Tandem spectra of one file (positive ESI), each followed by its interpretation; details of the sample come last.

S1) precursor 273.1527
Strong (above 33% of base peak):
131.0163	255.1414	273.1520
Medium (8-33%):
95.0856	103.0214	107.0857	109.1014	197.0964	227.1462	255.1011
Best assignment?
Precursor loses H2O to 255.1414, CH2O2 to 227.1462. Ranked ion formulas (unconfirmed): C14H25O3S+ (score 0.78, explains 86%). Assuming C14H25O3S+: peaks explained: 255.1414 C14H23O2S+, 227.1462 C13H23OS+, 131.0163 C5H7O2S+, 109.1014 C8H13+, 107.0857 C8H11+, 103.0214 C4H7OS+, 95.0856 C7H11+. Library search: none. RT 399 s.

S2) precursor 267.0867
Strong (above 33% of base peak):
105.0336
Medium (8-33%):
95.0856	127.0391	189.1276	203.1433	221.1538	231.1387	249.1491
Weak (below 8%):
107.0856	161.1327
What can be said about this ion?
Best ion formula, uncertain: C13H15O6+. RT 434 s.
Peak formulas, by exact mass: 95.0856 C7H11+; 105.0336 C7H5O+; 107.0856 C8H11+; 127.0391 C6H7O3+

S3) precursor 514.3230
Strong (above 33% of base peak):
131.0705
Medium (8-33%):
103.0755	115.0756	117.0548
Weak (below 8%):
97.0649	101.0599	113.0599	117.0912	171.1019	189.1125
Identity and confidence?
Ion C23H48NO11+, likely [M+NH4]+ of C23H44O11; structure open. RT 447 s.
Peak formulas, by exact mass: 103.0755 C5H11O2+; 115.0756 C6H11O2+; 117.0548 C5H9O3+; 117.0912 C6H13O2+; 131.0705 C6H11O3+; 189.1125 C9H17O4+

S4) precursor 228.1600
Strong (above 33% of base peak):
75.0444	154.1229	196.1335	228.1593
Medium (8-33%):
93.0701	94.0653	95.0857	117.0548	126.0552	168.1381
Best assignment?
Ion C12H22NO3+, likely [M+H]+ of C12H21NO3; structure open. RT 456 s.
Peak formulas, by exact mass: 75.0444 C3H7O2+; 93.0701 C7H9+; 94.0653 C6H8N+; 95.0857 C7H11+; 117.0548 C5H9O3+; 126.0552 C6H8NO2+; 154.1229 C9H16NO+; 168.1381 C10H18NO+; 196.1335 C11H18NO2+; 228.1593 C12H22NO3+ (precursor)

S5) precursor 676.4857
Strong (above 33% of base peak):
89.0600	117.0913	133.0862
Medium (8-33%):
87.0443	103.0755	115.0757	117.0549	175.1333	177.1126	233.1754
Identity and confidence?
[M+NH4]+ of C32H66O13; best candidate, uncertain: CCCCCCCCOCCOCCOCCOCCOCCOCCOCCOCCOCCOCCOCCOCCO. Class: Organooxygen compounds. RT 475 s.
Peak formulas, by exact mass: 87.0443 C4H7O2+; 89.0600 C4H9O2+; 103.0755 C5H11O2+; 115.0757 C6H11O2+; 117.0549 C5H9O3+; 117.0913 C6H13O2+; 175.1333 C9H19O3+; 177.1126 C8H17O4+; 233.1754 C12H25O4+
Structure candidates for C32H66O13 [M+NH4]+, most likely first: CCCCCCCCOCCOCCOCCOCCOCCOCCOCCOCCOCCOCCOCCOCCO, p=62%; none of these, p=38%

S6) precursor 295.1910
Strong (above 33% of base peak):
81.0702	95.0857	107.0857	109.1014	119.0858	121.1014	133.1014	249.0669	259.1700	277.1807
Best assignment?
Composition C17H27O4+; not identified further. RT 478 s.
Peak formulas, by exact mass: 81.0702 C6H9+; 95.0857 C7H11+; 107.0857 C8H11+; 109.1014 C8H13+; 119.0858 C9H11+; 121.1014 C9H13+; 259.1700 C17H23O2+; 277.1807 C17H25O3+

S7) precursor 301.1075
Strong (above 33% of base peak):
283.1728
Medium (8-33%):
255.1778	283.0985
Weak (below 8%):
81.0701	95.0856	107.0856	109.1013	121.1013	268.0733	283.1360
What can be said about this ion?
Ion C17H17O5+, likely [M+H]+ of C17H16O5; structure open. Some main peaks are unassigned, so the spectrum may be mixed. RT 486 s.

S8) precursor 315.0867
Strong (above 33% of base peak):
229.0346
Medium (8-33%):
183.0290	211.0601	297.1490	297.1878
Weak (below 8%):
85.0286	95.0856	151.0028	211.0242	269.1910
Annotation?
Composition C17H15O6+; not identified further. This scan alone may not settle the call. Some main peaks are unassigned, so the spectrum may be mixed. RT 497 s.

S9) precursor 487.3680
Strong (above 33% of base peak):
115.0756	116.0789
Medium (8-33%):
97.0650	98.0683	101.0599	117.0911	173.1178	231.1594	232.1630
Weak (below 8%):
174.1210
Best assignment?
Best ion formula, uncertain: C23H52NO9+. What was isolated is the M+1 isotope of that ion. RT 523 s.

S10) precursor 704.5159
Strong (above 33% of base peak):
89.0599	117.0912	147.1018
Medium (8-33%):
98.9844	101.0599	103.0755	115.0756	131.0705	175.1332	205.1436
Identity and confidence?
Best ion formula, uncertain: C34H74NO13+. Class: Organooxygen compounds. RT 539 s.
Peak formulas, by exact mass: 89.0599 C4H9O2+; 101.0599 C5H9O2+; 103.0755 C5H11O2+; 115.0756 C6H11O2+; 117.0912 C6H13O2+; 131.0705 C6H11O3+; 147.1018 C7H15O3+; 175.1332 C9H19O3+; 205.1436 C10H21O4+

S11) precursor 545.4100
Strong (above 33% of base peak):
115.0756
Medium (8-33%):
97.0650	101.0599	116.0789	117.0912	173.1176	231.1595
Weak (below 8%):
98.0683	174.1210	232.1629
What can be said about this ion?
Best ion formula, uncertain: C26H58NO10+. What was isolated is the M+1 isotope of that ion. RT 562 s.

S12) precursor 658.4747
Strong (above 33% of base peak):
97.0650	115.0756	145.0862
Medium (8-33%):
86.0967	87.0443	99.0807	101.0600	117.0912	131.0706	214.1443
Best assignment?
Best ion formula, uncertain: C32H68NO12+. This spectrum alone may not be enough to confirm it. RT 615 s.
Peak formulas, by exact mass: 87.0443 C4H7O2+; 97.0650 C6H9O+; 99.0807 C6H11O+; 101.0600 C5H9O2+; 115.0756 C6H11O2+; 117.0912 C6H13O2+; 131.0706 C6H11O3+; 145.0862 C7H13O3+; 214.1443 C11H20NO3+

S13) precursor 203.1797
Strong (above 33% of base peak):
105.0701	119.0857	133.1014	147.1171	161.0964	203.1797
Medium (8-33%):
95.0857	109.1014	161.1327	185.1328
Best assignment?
Composition C15H23+; not identified further. RT 622 s.
Peak formulas, by exact mass: 95.0857 C7H11+; 105.0701 C8H9+; 109.1014 C8H13+; 119.0857 C9H11+; 147.1171 C11H15+; 161.1327 C12H17+; 203.1797 C15H23+ (precursor)

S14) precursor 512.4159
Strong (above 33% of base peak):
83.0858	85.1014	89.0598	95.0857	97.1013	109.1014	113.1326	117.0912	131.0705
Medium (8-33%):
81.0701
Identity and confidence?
Best ion formula, uncertain: C26H58NO8+. Another ion of the same compound would help confirm this. RT 675 s.
Peak formulas, by exact mass: 81.0701 C6H9+; 83.0858 C6H11+; 85.1014 C6H13+; 89.0598 C4H9O2+; 95.0857 C7H11+; 97.1013 C7H13+; 109.1014 C8H13+; 113.1326 C8H17+; 117.0912 C6H13O2+; 131.0705 C6H11O3+

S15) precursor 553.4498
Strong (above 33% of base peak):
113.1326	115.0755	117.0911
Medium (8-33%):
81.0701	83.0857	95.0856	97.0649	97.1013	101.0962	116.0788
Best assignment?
Best ion formula, uncertain: C29H62NO8+. What was isolated is the M+1 isotope of that ion. RT 682 s.

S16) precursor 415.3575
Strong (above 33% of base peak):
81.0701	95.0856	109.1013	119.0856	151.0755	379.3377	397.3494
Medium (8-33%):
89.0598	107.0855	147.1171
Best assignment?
Ion C28H47O2+, likely [M+H]+ of C28H46O2; structure open. Class: Steroids and steroid derivatives. RT 721 s.
Peak formulas, by exact mass: 81.0701 C6H9+; 95.0856 C7H11+; 107.0855 C8H11+; 109.1013 C8H13+; 119.0856 C9H11+; 147.1171 C11H15+; 151.0755 C9H11O2+; 379.3377 C28H43+

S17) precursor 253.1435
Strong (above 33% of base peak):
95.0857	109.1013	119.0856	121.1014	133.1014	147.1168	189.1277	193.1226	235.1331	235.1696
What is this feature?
Composition C14H21O4+; not identified further. RT 818 s.
Peak formulas, by exact mass: 95.0857 C7H11+; 109.1013 C8H13+; 119.0856 C9H11+; 121.1014 C9H13+; 147.1168 C11H15+; 189.1277 C13H17O+; 193.1226 C12H17O2+; 235.1331 C14H19O3+

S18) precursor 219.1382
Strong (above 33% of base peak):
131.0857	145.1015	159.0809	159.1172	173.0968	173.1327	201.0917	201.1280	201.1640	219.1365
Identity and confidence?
Precursor loses H2O to 201.1280, CH2O2 to 173.1327, C2H6O to 173.0968, C2H4O2 to 159.1172. Fragments with one fitting formula: 173.1327 C13H17+, 159.1172 C12H15+, 145.1015 C11H13+, 131.0857 C10H11+. Formula: undetermined. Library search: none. RT 858 s.

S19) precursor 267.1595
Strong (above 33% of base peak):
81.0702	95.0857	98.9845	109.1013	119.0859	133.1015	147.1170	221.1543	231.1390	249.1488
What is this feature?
Ion C15H23O4+, likely [M+H]+ of C15H22O4; structure open. RT 867 s.
Peak formulas, by exact mass: 81.0702 C6H9+; 95.0857 C7H11+; 109.1013 C8H13+; 119.0859 C9H11+; 147.1170 C11H15+; 221.1543 C14H21O2+; 231.1390 C15H19O2+; 249.1488 C15H21O3+

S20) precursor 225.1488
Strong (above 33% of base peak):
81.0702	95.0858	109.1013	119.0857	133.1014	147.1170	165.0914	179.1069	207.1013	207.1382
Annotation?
Precursor loses H2O to 207.1382, C2H6O to 179.1069. Fragments with one fitting formula: 165.0914 C10H13O2+, 147.1170 C11H15+, 119.0857 C9H11+, 109.1013 C8H13+, 95.0858 C7H11+, 81.0702 C6H9+. Formula: undetermined. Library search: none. RT 882 s.

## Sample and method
Source given for the study: environmental samples
Mass spectrometer: Q Exactive
Study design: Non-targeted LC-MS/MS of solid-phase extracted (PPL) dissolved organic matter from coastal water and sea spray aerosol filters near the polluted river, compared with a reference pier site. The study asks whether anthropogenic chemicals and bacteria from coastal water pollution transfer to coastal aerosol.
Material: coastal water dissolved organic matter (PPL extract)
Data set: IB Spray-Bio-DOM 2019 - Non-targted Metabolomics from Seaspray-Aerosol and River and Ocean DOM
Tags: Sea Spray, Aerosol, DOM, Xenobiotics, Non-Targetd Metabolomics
